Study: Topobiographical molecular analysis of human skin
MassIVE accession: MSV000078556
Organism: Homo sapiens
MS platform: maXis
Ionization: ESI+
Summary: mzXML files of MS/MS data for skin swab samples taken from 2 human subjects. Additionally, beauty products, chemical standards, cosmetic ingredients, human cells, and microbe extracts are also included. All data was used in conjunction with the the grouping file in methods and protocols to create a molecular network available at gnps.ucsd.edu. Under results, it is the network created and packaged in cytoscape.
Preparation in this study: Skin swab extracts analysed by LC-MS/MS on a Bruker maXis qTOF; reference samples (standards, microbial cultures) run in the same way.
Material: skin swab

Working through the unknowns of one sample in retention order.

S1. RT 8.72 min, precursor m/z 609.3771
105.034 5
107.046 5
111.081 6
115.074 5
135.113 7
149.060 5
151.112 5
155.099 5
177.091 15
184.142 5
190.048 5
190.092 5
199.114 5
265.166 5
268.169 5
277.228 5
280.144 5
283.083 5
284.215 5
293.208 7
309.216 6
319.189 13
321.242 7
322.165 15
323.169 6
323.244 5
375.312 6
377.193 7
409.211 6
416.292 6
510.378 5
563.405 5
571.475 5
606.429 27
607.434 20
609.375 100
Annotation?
Best ion formula, uncertain: C32H58KO8+. This ion alone may not settle the call.

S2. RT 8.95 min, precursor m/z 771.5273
101.058 9 C5H9O2+
111.043 32 C6H7O2+
117.087 11
121.097 8
129.055 15 C6H9O3+
173.152 15 C10H21O2+
183.103 9
201.111 30 C10H17O4+
202.110 9
214.155 10
230.164 7
231.197 12 C13H27O3+
243.179 8
260.169 12
265.246 8
269.710 8
273.170 33 C14H25O5+
274.170 8
313.234 13 C18H33O4+
314.241 9
337.307 100 C22H41O2+
338.310 29
351.177 9 C19H27O6+
401.214 74 C20H33O8+
402.224 17
473.272 24 C24H41O9+
474.283 14
513.345 9 C28H49O8+
514.351 8
537.417 20 C32H57O6+
641.362 8
665.463 15 C38H65O9+ loss of C4H10O3
737.518 26
738.523 19
755.527 38
756.533 20
What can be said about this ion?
Likely formula C42H74O12 ([M+H]+, ion C42H75O12+). This ion alone may not settle the call. (p = 0.70)

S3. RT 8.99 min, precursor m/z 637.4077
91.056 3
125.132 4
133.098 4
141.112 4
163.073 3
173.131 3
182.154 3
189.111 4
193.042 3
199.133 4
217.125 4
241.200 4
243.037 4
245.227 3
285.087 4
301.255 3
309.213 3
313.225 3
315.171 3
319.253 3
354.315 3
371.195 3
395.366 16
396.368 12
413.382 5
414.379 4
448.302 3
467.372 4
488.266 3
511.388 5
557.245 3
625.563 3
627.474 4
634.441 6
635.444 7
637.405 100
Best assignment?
Best ion formula, uncertain: C34H62KO8+. This ion alone may not settle the call.

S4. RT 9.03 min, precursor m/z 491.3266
111.042 1
147.117 1 C11H15+
167.178 1 C12H23+
175.016 1
176.016 1
177.021 1
196.992 1
209.094 1
209.127 1
223.147 1
237.077 1
240.114 1
252.039 1
262.205 1
276.155 1
306.165 1
314.144 1
315.160 1
316.169 1
317.177 1
327.252 2
331.185 2
337.150 10 C16H27NaO4P+ loss of C11H22
338.157 1
344.036 1
349.240 1
351.169 3 C17H29NaO4P+ loss of C10H20
352.177 1
355.173 1
366.133 1
375.120 1
445.117 1
449.373 1
476.286 1
489.412 1
491.324 100 C27H49NaO4P+ precursor
Which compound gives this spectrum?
Likely formula C27H49O4P ([M+Na]+, ion C27H49NaO4P+). This ion alone may not settle the call. (p = 0.74)

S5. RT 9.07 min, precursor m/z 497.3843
107.044 7
109.063 18 C7H9O+
110.065 5
121.097 8
123.050 6
123.067 7
125.060 6 C7H9O2+
131.085 7 C10H11+
135.044 7 C8H7O2+
137.061 6
153.051 11
155.061 5
175.012 42
177.093 5
181.048 90 C9H9O4+
184.142 7
191.067 7
196.123 6
199.059 70 C9H11O5+
200.063 9
201.060 7
205.151 7
255.122 100 C13H19O5+
256.126 14
263.204 6
269.248 6 C17H33O2+
311.190 7
313.195 6
315.168 22
424.400 6
442.303 5
453.345 6
455.323 9
456.353 5
478.475 6
495.360 6
What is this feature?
Likely formula C29H52O6 ([M+H]+, ion C29H53O6+). (p = 0.77)

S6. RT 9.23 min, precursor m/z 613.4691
91.052 4 C7H7+
101.059 7 C5H9O2+
111.042 6 C6H7O2+
129.054 13 C6H9O3+
130.056 4
177.090 9 C11H13O2+
215.127 7 C11H19O4+
255.194 11 C15H27O3+
256.201 8
269.714 3
279.157 6 C16H23O4+
283.259 5 C18H35O2+
309.278 14 C20H37O2+
327.247 4
341.268 100 C20H37O4+
342.271 27
343.172 7 C17H27O7+
343.279 8 C20H39O4+
359.279 7 C20H39O5+
469.316 6 C26H45O7+ loss of C9H20O
487.326 4
488.331 6
579.438 3
613.469 7 C35H65O8+ precursor
Which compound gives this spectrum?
Best ion formula, uncertain: C35H65O8+. This ion alone may not settle the call. (p = 0.71)

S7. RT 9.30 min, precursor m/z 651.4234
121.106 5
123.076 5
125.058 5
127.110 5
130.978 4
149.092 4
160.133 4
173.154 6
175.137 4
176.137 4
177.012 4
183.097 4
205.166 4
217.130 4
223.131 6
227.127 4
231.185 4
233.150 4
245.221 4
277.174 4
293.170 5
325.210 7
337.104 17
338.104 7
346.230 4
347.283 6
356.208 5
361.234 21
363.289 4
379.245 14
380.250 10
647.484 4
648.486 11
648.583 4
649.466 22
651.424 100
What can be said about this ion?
Best ion formula, uncertain: C35H64KO8+. This ion alone may not settle the call.

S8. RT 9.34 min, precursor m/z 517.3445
98.983 4 H4O4P+
105.031 9 C7H5O+
177.090 50
178.093 10
239.139 4
251.046 42
252.051 9
323.291 4
377.187 100 C21H30O4P+ loss of C10H20
378.190 19
379.189 4
379.298 4
387.161 3
391.209 4
395.209 4
477.316 7
515.362 12
Best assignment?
Best ion formula, uncertain: C31H50O4P+. (p = 0.67)

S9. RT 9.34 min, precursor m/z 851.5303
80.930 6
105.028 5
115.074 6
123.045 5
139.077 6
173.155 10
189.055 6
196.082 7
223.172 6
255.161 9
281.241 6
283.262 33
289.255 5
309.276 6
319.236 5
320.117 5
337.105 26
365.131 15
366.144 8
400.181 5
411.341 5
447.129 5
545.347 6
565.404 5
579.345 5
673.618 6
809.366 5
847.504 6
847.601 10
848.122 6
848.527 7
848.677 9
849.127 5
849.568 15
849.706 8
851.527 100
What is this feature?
Best ion formula, uncertain: C45H80KO12+. This ion alone may not settle the call.

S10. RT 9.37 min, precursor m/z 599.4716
95.085 4 C7H11+
107.084 4
133.101 4 C10H13+
139.075 5 C8H11O2+
151.114 3
151.148 3
153.092 3
157.099 4
159.118 3
164.155 3
165.102 3
167.111 5
173.131 4
251.162 3
277.178 5 C17H25O3+
279.196 4 C17H27O3+
295.190 8 C17H27O4+
296.193 7
411.361 100 C29H47O+ loss of C9H16O4
412.298 3
412.365 57
413.367 12
581.467 3
585.427 7
599.476 5
Identity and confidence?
Best ion formula, uncertain: C38H63O5+. This scan alone may not settle the call. (p = 0.63)

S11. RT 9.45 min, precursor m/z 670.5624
109.099 12 C8H13+
229.138 13
233.077 7 C13H13O4+
261.224 15
263.235 16 C18H31O+
279.232 16 C18H31O2+
281.245 12 C18H33O2+
297.096 10
299.255 17 C18H35O3+
309.278 14 C20H37O2+
337.270 36 C21H37O3+
338.278 13
353.267 8 C21H37O4+
355.283 100 C21H39O4+
356.283 38
357.287 8
409.211 11
493.374 10
509.377 10
510.388 8
539.357 7
617.511 21 C39H69O5+ loss of 2 H2O + NH3
618.517 13
619.516 14
627.477 10
635.522 43 C39H71O6+ loss of H2O + NH3
636.530 15
637.538 10
653.536 29 C39H73O7+ loss of NH3
654.532 10 C38H72NO7+ loss of CH4
655.532 7
667.487 15
667.537 9
668.546 10
669.018 8
670.558 7 C39H76NO7+ precursor
Identity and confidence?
Best ion formula, uncertain: C39H76NO7+.

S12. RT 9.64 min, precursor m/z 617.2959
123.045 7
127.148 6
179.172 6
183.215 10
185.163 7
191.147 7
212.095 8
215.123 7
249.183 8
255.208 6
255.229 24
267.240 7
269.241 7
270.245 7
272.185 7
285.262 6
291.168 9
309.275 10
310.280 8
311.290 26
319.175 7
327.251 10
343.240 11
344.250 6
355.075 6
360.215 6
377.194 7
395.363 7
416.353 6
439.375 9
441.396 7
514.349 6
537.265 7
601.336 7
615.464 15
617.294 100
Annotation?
Best ion formula, uncertain: C31H46NaO11+. This ion alone may not settle the call.

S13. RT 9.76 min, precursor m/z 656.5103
111.077 3
121.062 7
123.086 3
133.063 7 C9H9O+
134.065 7
137.064 3
151.074 28 C9H11O2+
152.077 9
177.086 4
179.068 8 C10H11O3+
180.070 3
197.081 14 C10H13O4+
200.249 3
207.063 11 C11H11O4+
208.068 6
213.104 4
225.075 100 C11H13O5+
226.078 12
227.083 6
243.085 4 C11H15O6+
283.262 5 C18H35O2+
295.188 4
309.277 13 C20H37O2+
337.199 18 C19H29O5+
339.206 4
355.211 10 C19H31O6+
356.211 5
397.222 8
467.335 59 C27H47O6+ loss of C10H23NO2
468.338 17
639.484 6 C37H67O8+ loss of NH3
653.538 4
654.480 5
654.524 4
Identity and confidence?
Best ion formula, uncertain: C37H70NO8+. This scan alone may not settle the call. (p = 0.73)

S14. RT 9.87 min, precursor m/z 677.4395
233.169 3
283.262 14 C18H35O2+
284.263 5
309.279 3
337.103 35
338.107 6
365.134 100
366.137 21
367.129 5
675.515 8
677.437 36 C37H66KO8+ precursor
Which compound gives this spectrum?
Best ion formula, uncertain: C37H66KO8+. This ion alone may not settle the call. (p = 0.64)
